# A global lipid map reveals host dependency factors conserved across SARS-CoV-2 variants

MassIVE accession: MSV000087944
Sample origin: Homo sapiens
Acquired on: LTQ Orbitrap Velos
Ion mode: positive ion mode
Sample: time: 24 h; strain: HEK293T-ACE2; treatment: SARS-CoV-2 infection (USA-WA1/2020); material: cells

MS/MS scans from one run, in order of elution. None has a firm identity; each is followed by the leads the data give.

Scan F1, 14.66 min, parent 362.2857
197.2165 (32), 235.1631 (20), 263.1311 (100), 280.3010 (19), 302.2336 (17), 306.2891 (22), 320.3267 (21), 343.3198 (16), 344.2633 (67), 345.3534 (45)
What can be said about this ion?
Ion formula C26H36N+; adduct and structure open. This scan alone may not settle the call. Some main peaks are unassigned, so the spectrum may be mixed.

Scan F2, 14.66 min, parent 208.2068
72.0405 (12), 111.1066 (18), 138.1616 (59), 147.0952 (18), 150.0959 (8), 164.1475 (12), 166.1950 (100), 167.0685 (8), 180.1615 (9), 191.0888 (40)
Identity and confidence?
Best ion formula, uncertain: C14H26N+. This scan alone may not settle the call. Some main peaks are unassigned, so the spectrum may be mixed.

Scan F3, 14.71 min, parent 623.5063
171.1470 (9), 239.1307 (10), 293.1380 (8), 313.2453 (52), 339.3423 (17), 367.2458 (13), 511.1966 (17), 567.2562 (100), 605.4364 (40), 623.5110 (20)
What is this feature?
Ion formula C41H67O4+; adduct and structure open. This scan alone may not settle the call. Some main peaks are unassigned, so the spectrum may be mixed.

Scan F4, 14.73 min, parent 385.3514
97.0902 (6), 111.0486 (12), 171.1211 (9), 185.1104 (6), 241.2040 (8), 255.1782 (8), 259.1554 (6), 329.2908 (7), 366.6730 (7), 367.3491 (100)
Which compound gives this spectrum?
Best ion formula, uncertain: C24H49OS+. This scan alone may not settle the call. Some main peaks are unassigned, so the spectrum may be mixed.

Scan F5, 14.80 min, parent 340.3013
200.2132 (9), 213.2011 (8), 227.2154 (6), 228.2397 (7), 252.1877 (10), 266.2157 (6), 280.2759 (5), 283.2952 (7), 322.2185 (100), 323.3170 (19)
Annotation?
Ion formula C24H38N+; adduct and structure open. This scan alone may not settle the call. Some main peaks are unassigned, so the spectrum may be mixed.

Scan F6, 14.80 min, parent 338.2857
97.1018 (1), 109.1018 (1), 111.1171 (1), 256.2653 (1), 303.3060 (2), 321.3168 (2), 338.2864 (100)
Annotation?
Low-mass fragments fit 111.1171 C8H15+, 109.1018 C8H13+, 97.1018 C7H13+.

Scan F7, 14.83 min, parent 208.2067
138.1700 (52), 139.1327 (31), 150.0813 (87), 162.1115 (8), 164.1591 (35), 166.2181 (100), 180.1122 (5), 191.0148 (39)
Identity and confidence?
Best ion formula, uncertain: C14H26N+. Some main peaks are unassigned, so the spectrum may be mixed.

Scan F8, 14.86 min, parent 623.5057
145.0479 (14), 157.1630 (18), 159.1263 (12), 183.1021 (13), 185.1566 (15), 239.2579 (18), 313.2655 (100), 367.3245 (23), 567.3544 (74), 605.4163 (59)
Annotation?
Ion formula C41H67O4+; adduct and structure open. This scan alone may not settle the call. Some main peaks are unassigned, so the spectrum may be mixed.

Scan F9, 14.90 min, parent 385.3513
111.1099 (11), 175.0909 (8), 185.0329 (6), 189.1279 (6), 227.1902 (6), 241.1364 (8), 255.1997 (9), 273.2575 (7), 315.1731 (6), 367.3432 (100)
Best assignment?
Best ion formula, uncertain: C24H49OS+. This scan alone may not settle the call.

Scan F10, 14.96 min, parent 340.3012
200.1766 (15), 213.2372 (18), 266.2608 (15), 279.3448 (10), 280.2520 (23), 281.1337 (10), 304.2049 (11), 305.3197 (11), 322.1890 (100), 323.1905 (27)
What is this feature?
Ion formula C24H38N+; adduct and structure open. This scan alone may not settle the call. Some main peaks are unassigned, so the spectrum may be mixed.

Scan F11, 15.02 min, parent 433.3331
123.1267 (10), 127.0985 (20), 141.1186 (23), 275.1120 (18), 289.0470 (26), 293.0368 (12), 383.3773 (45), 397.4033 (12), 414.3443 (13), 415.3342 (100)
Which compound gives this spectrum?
Best ion formula, uncertain: C27H45O4+. This scan alone may not settle the call. Some main peaks are unassigned, so the spectrum may be mixed.

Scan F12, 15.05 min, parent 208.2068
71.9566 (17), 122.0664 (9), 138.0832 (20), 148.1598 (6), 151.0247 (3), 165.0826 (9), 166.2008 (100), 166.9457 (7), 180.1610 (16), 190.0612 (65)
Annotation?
Best ion formula, uncertain: C14H26N+. Some main peaks are unassigned, so the spectrum may be mixed.

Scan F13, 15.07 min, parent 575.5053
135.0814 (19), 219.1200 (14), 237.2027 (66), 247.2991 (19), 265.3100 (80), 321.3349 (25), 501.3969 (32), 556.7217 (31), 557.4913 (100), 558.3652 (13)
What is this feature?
Best ion formula, uncertain: C37H67O4+. Some main peaks are unassigned, so the spectrum may be mixed.

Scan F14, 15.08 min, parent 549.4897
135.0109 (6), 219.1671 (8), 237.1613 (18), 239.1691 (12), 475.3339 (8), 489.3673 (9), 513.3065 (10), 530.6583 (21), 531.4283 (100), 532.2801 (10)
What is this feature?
Ion formula C35H65O4+; adduct and structure open. This scan alone may not settle the call. Some main peaks are unassigned, so the spectrum may be mixed.

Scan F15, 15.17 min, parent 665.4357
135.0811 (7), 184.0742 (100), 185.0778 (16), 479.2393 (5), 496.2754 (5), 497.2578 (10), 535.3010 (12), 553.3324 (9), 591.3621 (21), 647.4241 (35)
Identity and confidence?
Mass differences fit H2O to 647.4241. Low-mass fragments fit 135.0811 C9H11O+.

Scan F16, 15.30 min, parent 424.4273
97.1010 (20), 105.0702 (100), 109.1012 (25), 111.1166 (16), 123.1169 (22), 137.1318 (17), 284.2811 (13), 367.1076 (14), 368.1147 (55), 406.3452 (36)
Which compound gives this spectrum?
Low-mass fragments fit 123.1169 C9H15+, 109.1012 C8H13+, 105.0702 C8H9+, 97.1010 C7H13+.

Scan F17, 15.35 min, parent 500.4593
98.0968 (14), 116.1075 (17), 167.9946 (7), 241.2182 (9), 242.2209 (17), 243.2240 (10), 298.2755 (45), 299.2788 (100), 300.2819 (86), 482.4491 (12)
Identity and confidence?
Mass differences fit H2O to 482.4491. Low-mass fragments fit 116.1075 C6H14NO+, 98.0968 C6H12N+.

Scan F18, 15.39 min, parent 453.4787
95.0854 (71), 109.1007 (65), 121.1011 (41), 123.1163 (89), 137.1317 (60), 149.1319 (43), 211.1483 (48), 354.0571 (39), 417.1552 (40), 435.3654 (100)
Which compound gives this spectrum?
Best ion formula, uncertain: C29H61N2O+. This scan alone may not settle the call.

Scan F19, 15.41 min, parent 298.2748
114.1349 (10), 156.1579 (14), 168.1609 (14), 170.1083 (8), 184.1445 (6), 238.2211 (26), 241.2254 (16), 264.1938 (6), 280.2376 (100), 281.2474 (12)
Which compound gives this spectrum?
Ion formula C18H36NO2+; adduct and structure open.

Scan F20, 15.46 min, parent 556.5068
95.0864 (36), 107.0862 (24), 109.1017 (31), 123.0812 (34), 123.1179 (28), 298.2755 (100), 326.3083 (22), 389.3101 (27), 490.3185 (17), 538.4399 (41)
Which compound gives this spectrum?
Low-mass fragments fit 123.1179 C9H15+, 123.0812 C8H11O+, 109.1017 C8H13+, 107.0862 C8H11+, 95.0864 C7H11+.

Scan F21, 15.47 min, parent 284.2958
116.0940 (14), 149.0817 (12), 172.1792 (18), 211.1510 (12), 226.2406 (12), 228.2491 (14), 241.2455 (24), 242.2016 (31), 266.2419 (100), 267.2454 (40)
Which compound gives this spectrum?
Best ion formula, uncertain: C18H38NO+. Some main peaks are unassigned, so the spectrum may be mixed.

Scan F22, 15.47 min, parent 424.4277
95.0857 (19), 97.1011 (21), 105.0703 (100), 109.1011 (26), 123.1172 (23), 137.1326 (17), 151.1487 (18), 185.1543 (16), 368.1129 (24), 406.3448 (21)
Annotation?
Low-mass fragments fit 151.1487 C11H19+, 137.1326 C10H17+, 123.1172 C9H15+, 109.1011 C8H13+, 105.0703 C8H9+, 97.1011 C7H13+, 95.0857 C7H11+. Tentative formulas, best first: C26H54N3O+ (score 0.23, explains 54%).

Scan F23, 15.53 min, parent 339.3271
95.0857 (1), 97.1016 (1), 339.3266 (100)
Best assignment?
Likely formula C22H42O2 ([M+H]+, ion C22H43O2+). This scan alone may not settle the call. (p = 0.84).
Annotated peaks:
  339.3266 = C22H43O2+ (precursor)
  97.1016 = C7H13+
  95.0857 = C7H11+

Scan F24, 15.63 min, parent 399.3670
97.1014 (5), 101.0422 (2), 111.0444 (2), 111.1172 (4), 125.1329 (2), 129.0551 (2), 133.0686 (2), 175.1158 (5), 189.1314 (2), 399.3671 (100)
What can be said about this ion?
Best ion formula, uncertain: C25H51OS+. (p = 0.69).
Annotated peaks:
  399.3671 = C25H51OS+ (precursor)
  189.1314 = C10H21OS+
  175.1158 = C9H19OS+
  133.0686 = C6H13OS+
  125.1329 = C9H17+
  111.1172 = C8H15+
  101.0422 = C5H9S+
  97.1014 = C7H13+

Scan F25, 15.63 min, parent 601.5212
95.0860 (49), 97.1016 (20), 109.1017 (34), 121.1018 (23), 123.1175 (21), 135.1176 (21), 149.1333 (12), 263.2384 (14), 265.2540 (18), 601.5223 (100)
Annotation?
Likely formula C39H70O5 ([M+H-H2O]+, ion C39H69O4+). (p = 0.84).
Annotated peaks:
  601.5223 = C39H69O4+ (precursor)
  265.2540 = C18H33O+
  263.2384 = C18H31O+
  149.1333 = C11H17+
  135.1176 = C10H15+
  123.1175 = C9H15+
  121.1018 = C9H13+
  109.1017 = C8H13+
  97.1016 = C7H13+
  95.0860 = C7H11+

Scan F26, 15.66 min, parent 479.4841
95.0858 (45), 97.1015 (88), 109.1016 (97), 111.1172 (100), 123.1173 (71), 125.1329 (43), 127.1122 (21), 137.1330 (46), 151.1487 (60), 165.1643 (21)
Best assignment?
Tentative formulas, best first: C32H63O2+ (score 0.90, explains 100%). Assuming C32H63O2+: main product ions: 165.1643 C12H21+, 151.1487 C11H19+, 137.1330 C10H17+, 127.1122 C8H15O+, 125.1329 C9H17+, 123.1173 C9H15+, 111.1172 C8H15+, 109.1016 C8H13+, 97.1015 C7H13+, 95.0858 C7H11+.

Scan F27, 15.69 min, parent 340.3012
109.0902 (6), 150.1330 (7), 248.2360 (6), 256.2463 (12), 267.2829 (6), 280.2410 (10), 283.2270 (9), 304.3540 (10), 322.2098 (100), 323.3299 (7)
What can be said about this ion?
Best ion formula, uncertain: C24H38N+. This scan alone may not settle the call. Some main peaks are unassigned, so the spectrum may be mixed.

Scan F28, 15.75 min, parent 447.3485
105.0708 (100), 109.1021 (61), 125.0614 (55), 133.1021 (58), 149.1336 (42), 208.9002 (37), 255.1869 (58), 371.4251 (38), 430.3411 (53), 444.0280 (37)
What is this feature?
Ion formula C28H47O4+; adduct and structure open.

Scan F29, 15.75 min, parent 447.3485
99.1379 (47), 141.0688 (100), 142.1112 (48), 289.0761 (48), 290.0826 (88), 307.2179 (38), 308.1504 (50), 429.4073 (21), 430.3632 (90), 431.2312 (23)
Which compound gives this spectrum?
Best ion formula, uncertain: C28H47O4+. This scan alone may not settle the call. Some main peaks are unassigned, so the spectrum may be mixed.

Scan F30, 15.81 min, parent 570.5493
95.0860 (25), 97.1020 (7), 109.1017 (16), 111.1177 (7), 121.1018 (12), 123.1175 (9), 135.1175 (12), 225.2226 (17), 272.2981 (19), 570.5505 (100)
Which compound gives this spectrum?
Low-mass fragments fit 135.1175 C10H15+, 123.1175 C9H15+, 121.1018 C9H13+, 111.1177 C8H15+, 109.1017 C8H13+, 97.1020 C7H13+, 95.0860 C7H11+.
